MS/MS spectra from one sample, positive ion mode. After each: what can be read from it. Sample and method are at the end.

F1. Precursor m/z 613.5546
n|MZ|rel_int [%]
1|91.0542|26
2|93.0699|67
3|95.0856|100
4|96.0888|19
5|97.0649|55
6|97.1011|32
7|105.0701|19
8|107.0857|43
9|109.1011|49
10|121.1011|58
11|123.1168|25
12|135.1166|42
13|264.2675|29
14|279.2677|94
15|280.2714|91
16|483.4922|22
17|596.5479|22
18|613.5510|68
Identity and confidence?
By mass alone: 135.1166 C10H15+, 123.1168 C9H15+, 121.1011 C9H13+, 109.1011 C8H13+, 107.0857 C8H11+, 105.0701 C8H9+, 97.1011 C7H13+, 95.0856 C7H11+, 93.0699 C7H9+, 91.0542 C7H7+. Often a marker: 91.0542 (benzyl or tropylium); isomers are possible. No formula scored well. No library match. It comes off at 3611 s.

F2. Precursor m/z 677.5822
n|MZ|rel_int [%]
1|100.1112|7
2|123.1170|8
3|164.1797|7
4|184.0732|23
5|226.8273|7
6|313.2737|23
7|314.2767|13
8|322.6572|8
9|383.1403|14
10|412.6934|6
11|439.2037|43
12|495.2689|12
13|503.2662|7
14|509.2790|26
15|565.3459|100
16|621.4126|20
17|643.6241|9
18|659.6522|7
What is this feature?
By mass alone: 123.1170 C9H15+, 100.1112 C6H14N+. No formula scored well. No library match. It comes off at 3633 s.

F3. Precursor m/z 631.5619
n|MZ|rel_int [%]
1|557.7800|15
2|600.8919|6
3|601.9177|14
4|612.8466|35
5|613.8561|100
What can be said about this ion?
Likely inorganic or metal-containing ion. This scan alone may not settle the call. Confidence 0.72. It comes off at 3592 s.

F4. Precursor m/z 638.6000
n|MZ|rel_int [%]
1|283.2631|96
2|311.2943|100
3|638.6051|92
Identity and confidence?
Tentative composition C40H80NO4+. Class: Fatty Acyls. Confidence 0.82. It comes off at 3636 s.
Peak formulas, by exact mass: 283.2631 C18H35O2+; 311.2943 C20H39O2+; 638.6051 precursor

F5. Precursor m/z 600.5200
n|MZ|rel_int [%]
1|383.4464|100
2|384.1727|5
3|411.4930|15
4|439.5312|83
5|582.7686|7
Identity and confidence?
The ion is C35H70NO6+. This scan alone may not settle the call. It comes off at 3633 s.

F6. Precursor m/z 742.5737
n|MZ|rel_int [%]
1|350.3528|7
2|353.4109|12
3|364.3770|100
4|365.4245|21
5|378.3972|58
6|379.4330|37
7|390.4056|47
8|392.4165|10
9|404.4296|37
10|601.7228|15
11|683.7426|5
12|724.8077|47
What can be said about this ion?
The ion is C42H81NO7P+. This scan alone may not settle the call. Some main peaks are unassigned, so the spectrum may be mixed. It comes off at 3629 s.

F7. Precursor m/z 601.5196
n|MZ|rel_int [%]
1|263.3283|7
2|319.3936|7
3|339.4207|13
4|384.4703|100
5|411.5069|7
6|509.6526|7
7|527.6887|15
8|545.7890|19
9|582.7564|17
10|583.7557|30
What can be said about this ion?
Tentative composition C39H69O4+. This scan alone may not settle the call. It comes off at 3632 s.

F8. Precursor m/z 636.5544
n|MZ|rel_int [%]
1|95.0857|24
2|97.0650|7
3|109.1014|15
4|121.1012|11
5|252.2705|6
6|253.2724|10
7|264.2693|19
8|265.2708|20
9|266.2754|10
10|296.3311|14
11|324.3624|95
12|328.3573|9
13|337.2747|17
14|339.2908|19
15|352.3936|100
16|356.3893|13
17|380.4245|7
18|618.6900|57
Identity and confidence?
Tentative composition C37H75NNaO5+. Another ion of the same compound would help confirm this. Confidence 0.87. It comes off at 3626 s.
Peak formulas, by exact mass: 95.0857 C7H11+; 97.0650 C6H9O+; 109.1014 C8H13+; 121.1012 C9H13+; 252.2705 C17H34N+; 264.2693 C18H34N+; 296.3311 C20H42N+; 324.3624 C22H46N+; 328.3573 C21H46NO+; 337.2747 C21H37O3+; 339.2908 C21H39O3+; 352.3936 C24H50N+; 356.3893 C23H50NO+; 380.4245 C26H54N+

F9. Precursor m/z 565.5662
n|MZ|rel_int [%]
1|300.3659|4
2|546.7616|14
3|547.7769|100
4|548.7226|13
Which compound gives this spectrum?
The ion is C36H73N2O2+. This scan alone may not settle the call. Some main peaks are unassigned, so the spectrum may be mixed. It comes off at 3657 s.

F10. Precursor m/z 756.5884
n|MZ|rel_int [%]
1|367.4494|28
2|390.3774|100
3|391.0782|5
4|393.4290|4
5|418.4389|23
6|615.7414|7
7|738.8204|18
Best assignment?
The ion is C43H83NO7P+. This scan alone may not settle the call. Some main peaks are unassigned, so the spectrum may be mixed. It comes off at 3676 s.

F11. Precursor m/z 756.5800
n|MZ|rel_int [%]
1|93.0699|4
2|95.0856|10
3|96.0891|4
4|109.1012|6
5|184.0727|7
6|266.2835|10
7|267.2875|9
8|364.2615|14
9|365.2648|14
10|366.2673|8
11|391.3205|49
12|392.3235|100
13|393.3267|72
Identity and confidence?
By mass alone: 109.1012 C8H13+, 95.0856 C7H11+. No formula scored well. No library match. It comes off at 3612 s.

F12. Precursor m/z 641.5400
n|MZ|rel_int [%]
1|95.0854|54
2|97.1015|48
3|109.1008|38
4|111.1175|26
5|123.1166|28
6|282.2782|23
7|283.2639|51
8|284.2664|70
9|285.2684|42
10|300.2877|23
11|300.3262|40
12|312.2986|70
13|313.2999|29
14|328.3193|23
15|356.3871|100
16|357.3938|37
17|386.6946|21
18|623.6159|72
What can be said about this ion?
Likely inorganic or metal-containing ion. This scan alone may not settle the call. Confidence 0.78. It comes off at 3635 s.

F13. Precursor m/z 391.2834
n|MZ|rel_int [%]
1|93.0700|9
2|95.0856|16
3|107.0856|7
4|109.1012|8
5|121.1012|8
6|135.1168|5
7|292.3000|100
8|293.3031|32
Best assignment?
Tentative composition C24H39O4+. This scan alone may not settle the call. Some main peaks are unassigned, so the spectrum may be mixed. It comes off at 3637 s.

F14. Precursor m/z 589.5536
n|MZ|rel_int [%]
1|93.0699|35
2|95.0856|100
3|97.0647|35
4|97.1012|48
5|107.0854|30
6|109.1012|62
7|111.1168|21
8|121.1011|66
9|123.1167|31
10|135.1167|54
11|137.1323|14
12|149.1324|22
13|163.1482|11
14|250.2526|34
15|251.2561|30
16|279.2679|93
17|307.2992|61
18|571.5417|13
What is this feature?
Ion C39H73O3+, likely [M+H]+ of C39H72O3; structure open. Confidence 0.88. It comes off at 3667 s.
Peak formulas, by exact mass: 93.0699 C7H9+; 95.0856 C7H11+; 97.0647 C6H9O+; 97.1012 C7H13+; 107.0854 C8H11+; 109.1012 C8H13+; 111.1168 C8H15+; 121.1011 C9H13+; 123.1167 C9H15+; 135.1167 C10H15+; 137.1323 C10H17+; 149.1324 C11H17+; 163.1482 C12H19+; 279.2679 C19H35O+; 307.2992 C21H39O+; 571.5417 C39H71O2+ (H2O lost)

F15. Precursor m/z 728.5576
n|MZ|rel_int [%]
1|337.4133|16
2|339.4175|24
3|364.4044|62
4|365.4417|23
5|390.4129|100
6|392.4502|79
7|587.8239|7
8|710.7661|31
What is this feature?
Tentative composition C41H79NO7P+. Some main peaks are unassigned, so the spectrum may be mixed. It comes off at 3595 s.

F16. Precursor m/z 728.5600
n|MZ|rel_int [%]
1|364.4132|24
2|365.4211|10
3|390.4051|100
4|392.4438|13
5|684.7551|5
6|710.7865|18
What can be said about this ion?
The ion is C41H79NO7P+. This scan alone may not settle the call. Some main peaks are unassigned, so the spectrum may be mixed. It comes off at 3658 s.

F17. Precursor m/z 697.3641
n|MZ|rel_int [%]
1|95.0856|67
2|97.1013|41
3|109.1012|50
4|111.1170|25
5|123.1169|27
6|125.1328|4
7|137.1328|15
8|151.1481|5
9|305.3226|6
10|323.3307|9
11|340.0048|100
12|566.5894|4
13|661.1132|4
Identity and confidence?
By mass alone: 151.1481 C11H19+, 137.1328 C10H17+, 123.1169 C9H15+, 111.1170 C8H15+, 109.1012 C8H13+, 97.1013 C7H13+, 95.0856 C7H11+. No formula scored well. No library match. It comes off at 3601 s.

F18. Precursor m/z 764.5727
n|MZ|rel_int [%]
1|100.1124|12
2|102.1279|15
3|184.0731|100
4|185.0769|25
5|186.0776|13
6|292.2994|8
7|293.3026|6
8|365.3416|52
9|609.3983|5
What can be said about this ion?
By mass alone: 102.1279 C6H16N+, 100.1124 C6H14N+. No formula scored well. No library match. It comes off at 3650 s.

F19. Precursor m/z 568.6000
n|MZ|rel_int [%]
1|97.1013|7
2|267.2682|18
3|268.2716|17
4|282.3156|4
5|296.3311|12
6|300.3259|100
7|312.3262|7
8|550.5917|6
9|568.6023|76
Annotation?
Tentative formulas, best first: C37H78NO2+ 0.87. The first would be C37H77NO2 as [M+H]+. If C37H78NO2+: peaks explained: 550.5917 C37H76NO+, 312.3262 C20H42NO+, 300.3259 C19H42NO+, 296.3311 C20H42N+, 282.3156 C19H40N+, 267.2682 C18H35O+, 97.1013 C7H13+. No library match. It comes off at 3693 s.

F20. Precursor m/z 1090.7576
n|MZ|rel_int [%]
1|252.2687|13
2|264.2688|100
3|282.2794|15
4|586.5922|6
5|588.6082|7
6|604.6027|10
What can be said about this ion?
Tentatively CCCCCCCCCCCCCC=CC(O)C(COC1OC(COC2OC(CO)C(OC3OC(CO)C(O)C(O)C3O)C(O)C2O)C(O)C(O)C1O)NC(=O)CCCCCCCCCCCCCCCCCCCCC or a related isomer (C58H109NO18, [M+H-H2O]+). Confidence 0.53. It comes off at 3596 s.
Candidates for C58H109NO18 [M+H-H2O]+, with the chance of each: CCCCCCCCCCCCCC=CC(O)C(COC1OC(CO)C(OC2OC(CO)C(OC3OC(CO)C(O)C(O)C3O)C(O)C2O)C(O)C1O)NC(=O)CCCCCCCCCCCCCCCCCCCCC (0.05); CCCCCCCCCCCCCC=CC(O)C(COC1OC(COC2OC(CO)C(OC3OC(CO)C(O)C(O)C3O)C(O)C2O)C(O)C(O)C1O)NC(=O)CCCCCCCCCCCCCCCCCCCCC (0.05); other (0.90)
Peak formulas, by exact mass: 252.2687 C17H34N+; 264.2688 C18H34N+; 282.2794 C18H36NO+; 604.6027 C40H78NO2+

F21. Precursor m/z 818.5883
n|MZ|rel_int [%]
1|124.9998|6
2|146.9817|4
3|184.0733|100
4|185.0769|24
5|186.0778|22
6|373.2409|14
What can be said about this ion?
Tentatively the lipid PC 36:2;O2 (C44H84NO10P, [M+H]+). This spectrum alone may not be enough to confirm it. Confidence 0.56. It comes off at 3641 s.
Peak formulas, by exact mass: 124.9998 C2H6O4P+; 184.0733 C5H15NO4P+

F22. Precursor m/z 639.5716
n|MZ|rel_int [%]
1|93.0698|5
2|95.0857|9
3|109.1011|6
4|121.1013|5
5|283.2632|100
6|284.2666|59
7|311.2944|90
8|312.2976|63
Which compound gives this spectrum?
Likely inorganic or metal-containing ion. This scan alone may not settle the call. Confidence 0.73. It comes off at 3626 s.

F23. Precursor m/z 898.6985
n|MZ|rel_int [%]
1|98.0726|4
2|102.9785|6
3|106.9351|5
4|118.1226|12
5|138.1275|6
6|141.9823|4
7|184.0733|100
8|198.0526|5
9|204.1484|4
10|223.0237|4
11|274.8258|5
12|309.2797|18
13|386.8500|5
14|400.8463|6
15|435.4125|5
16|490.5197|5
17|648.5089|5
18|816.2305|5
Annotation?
By mass alone: 138.1275 C9H16N+, 118.1226 C6H16NO+. No formula scored well. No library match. It comes off at 3623 s.

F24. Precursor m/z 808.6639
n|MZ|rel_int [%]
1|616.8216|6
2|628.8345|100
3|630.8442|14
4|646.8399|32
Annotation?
The ion is C48H90NO8+. This scan alone may not settle the call. Some main peaks are unassigned, so the spectrum may be mixed. It comes off at 3674 s.

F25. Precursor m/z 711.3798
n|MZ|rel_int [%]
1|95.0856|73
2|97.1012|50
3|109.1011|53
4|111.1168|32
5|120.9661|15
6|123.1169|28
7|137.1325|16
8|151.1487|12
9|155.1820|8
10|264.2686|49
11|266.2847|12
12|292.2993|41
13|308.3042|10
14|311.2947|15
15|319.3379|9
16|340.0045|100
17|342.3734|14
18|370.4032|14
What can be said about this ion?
By mass alone: 151.1487 C11H19+, 137.1325 C10H17+, 123.1169 C9H15+, 111.1168 C8H15+, 109.1011 C8H13+, 97.1012 C7H13+, 95.0856 C7H11+. No formula scored well. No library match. It comes off at 3692 s.

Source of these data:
Organism: Homo sapiens
Instrument: LTQ Orbitrap Velos
Preparation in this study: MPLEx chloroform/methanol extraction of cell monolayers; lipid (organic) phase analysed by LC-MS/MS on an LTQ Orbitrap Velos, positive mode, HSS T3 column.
Treatment: icMERS-CoV infection
Method: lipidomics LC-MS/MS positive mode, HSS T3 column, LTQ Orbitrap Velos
Time: 0 h
Material: primary human airway epithelial cells
Data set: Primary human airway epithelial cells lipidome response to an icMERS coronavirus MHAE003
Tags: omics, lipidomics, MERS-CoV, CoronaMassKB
